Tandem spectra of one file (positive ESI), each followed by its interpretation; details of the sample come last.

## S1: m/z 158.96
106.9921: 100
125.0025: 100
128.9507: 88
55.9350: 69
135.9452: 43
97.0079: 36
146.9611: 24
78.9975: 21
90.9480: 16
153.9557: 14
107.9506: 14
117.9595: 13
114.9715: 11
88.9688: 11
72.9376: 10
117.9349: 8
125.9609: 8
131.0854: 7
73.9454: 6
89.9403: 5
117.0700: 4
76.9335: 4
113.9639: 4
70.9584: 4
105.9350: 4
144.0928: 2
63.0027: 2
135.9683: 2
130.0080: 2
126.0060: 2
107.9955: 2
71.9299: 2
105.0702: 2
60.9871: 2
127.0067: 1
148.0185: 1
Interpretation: Likely inorganic or metal-containing ion. tR 2.9 min.

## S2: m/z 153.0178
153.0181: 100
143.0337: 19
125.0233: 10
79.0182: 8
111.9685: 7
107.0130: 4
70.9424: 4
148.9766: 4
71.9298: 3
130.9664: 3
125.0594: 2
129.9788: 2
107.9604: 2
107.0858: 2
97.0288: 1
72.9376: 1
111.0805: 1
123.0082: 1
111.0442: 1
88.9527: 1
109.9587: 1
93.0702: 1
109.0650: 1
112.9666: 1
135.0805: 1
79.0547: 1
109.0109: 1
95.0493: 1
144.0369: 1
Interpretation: By mass alone: 125.0233 C6H5O3+, 97.0288 C5H5O2+, 79.0182 C5H3O+. tR 2.9 min.

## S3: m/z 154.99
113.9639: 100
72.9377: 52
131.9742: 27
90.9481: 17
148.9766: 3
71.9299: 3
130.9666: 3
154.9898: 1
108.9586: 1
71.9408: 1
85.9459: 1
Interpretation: Likely inorganic or metal-containing ion. tR 2.9 min.

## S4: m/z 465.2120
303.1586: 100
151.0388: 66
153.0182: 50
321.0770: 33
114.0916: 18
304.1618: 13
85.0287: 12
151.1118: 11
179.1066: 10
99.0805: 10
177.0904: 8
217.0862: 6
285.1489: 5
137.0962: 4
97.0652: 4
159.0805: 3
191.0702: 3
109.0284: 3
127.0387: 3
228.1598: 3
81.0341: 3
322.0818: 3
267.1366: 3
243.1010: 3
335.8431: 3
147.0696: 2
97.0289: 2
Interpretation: By mass alone: 151.1118 C10H15O+, 151.0388 C8H7O3+, 114.0916 C6H12NO+, 99.0805 C6H11O+, 85.0287 C4H5O2+. tR 2.9 min.

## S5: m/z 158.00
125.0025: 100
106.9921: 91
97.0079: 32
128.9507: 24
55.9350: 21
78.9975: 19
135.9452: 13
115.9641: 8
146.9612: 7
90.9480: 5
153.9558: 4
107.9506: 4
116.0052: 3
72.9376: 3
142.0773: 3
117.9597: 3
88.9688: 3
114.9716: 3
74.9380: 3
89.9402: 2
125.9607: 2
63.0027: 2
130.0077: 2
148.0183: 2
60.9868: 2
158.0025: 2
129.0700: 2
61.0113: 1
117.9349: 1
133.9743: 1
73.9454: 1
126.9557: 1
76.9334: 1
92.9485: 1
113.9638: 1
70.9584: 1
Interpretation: Likely inorganic or metal-containing ion. tR 2.9 min.

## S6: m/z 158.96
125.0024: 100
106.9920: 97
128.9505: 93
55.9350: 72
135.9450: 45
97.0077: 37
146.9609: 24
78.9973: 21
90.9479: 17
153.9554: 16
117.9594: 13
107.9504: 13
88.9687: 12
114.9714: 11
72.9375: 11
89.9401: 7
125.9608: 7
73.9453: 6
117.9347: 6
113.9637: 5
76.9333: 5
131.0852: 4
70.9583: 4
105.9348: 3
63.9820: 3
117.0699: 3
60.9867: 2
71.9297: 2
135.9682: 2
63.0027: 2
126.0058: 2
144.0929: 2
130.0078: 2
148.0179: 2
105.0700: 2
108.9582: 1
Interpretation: Likely inorganic or metal-containing ion. tR 2.9 min.

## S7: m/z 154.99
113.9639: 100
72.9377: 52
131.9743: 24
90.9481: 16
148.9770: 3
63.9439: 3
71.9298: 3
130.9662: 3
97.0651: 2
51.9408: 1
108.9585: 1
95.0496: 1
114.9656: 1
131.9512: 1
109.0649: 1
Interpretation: Likely inorganic or metal-containing ion. tR 2.9 min.

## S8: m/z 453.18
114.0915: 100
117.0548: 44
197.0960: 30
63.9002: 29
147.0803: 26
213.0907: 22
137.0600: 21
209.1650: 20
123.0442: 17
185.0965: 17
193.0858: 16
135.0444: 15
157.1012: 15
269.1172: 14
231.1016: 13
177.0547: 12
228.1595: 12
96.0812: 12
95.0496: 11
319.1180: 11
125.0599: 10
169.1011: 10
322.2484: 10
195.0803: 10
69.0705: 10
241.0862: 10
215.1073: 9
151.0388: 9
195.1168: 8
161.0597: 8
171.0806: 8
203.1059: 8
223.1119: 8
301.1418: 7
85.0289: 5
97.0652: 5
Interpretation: By mass alone: 169.1011 C13H13+, 157.1012 C12H13+, 151.0388 C8H7O3+, 147.0803 C10H11O+, 137.0600 C8H9O2+, 125.0599 C7H9O2+, 123.0442 C7H7O2+, 117.0548 C5H9O3+, 114.0915 C6H12NO+, 97.0652 C6H9O+, 96.0812 C6H10N+, 95.0496 C6H7O+, 85.0289 C4H5O2+. tR 2.9 min.

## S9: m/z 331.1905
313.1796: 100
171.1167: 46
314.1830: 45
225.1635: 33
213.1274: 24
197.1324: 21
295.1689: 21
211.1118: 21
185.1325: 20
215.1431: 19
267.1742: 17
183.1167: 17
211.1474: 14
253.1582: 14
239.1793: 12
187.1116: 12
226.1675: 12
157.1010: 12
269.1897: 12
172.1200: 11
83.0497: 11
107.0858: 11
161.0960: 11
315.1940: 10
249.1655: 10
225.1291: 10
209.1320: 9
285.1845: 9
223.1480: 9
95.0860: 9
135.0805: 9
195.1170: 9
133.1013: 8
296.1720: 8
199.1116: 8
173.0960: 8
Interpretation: By mass alone: 171.1167 C13H15+, 161.0960 C11H13O+, 157.1010 C12H13+, 135.0805 C9H11O+, 107.0858 C8H11+, 95.0860 C7H11+, 83.0497 C5H7O+. tR 2.9 min.

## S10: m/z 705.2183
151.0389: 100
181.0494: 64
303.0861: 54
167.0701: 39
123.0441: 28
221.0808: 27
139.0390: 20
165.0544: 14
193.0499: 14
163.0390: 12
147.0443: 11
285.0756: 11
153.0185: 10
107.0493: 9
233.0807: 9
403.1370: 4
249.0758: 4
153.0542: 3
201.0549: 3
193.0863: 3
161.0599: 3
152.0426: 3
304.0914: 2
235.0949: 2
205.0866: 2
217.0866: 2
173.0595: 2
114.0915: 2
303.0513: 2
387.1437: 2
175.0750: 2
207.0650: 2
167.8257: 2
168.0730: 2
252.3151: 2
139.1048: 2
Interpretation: By mass alone: 139.0390 C7H7O3+, 123.0441 C7H7O2+, 107.0493 C7H7O+. tR 3.0 min.

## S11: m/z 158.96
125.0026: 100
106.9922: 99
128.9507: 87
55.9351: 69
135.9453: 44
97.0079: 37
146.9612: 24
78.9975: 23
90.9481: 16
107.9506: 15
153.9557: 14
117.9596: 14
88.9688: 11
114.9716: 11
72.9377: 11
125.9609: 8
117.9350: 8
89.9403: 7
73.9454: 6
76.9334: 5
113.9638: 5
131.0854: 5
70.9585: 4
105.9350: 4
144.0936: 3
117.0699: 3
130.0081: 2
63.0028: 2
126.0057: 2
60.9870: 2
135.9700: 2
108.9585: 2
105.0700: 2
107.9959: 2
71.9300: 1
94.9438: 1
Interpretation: Likely inorganic or metal-containing ion. tR 3.0 min.

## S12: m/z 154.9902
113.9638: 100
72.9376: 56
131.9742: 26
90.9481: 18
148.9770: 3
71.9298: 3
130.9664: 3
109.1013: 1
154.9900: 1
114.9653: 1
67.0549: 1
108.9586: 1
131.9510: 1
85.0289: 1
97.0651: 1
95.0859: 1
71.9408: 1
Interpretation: Likely inorganic or metal-containing ion. tR 3.0 min.

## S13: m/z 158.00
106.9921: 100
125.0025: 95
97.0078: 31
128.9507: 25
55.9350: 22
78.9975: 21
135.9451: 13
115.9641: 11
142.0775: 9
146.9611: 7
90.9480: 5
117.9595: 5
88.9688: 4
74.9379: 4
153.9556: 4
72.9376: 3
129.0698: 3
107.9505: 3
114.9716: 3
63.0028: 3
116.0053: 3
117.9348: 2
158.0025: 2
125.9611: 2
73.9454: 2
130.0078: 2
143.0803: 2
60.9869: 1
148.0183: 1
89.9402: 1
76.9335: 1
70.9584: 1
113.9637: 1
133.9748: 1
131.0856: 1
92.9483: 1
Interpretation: Likely inorganic or metal-containing ion. tR 3.0 min.

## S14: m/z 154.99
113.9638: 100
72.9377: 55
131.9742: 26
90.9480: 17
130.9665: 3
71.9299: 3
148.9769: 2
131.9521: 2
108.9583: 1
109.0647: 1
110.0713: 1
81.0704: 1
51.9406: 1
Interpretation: Likely inorganic or metal-containing ion. tR 3.1 min.

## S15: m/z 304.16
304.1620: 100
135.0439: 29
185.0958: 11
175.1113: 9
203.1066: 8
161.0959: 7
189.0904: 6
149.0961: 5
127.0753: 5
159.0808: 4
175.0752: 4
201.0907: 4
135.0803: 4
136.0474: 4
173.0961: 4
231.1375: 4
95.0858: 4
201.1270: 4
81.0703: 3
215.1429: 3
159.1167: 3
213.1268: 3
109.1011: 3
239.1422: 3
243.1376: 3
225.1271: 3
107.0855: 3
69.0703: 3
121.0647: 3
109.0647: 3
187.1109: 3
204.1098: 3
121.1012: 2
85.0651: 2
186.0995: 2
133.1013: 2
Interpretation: By mass alone: 95.0858 C7H11+, 85.0651 C5H9O+, 81.0703 C6H9+, 69.0703 C5H9+. tR 3.1 min.

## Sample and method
Sample origin: Euphorbiaceae
Instrument: Q-Exactive Plus
Study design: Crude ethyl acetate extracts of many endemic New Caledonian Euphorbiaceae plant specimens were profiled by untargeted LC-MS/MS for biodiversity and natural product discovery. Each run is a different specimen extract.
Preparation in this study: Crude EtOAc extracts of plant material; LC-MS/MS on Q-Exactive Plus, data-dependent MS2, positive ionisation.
This injection: extract: ethyl acetate; material: plant crude extract; method: Q-Exactive Plus, ddMS2, positive mode; setting: New Caledonia
Study: New Caledonian Euphorbiaceae part2
